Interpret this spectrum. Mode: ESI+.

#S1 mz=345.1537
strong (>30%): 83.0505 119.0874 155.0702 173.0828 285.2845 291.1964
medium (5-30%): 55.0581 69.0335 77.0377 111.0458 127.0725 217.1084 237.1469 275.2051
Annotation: Fragments with one fitting formula: 111.0458 C6H7O2+, 83.0505 C5H7O+. Eluted at 248 s.

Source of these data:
Source given for the study: unidentified soil organisms
Instrument: TripleTOF 5600
Method: positive mode, TripleTOF 5600
Material: soil
Study: Nitrogen deposition soil samples
Tags: untargeted soil metabolomics
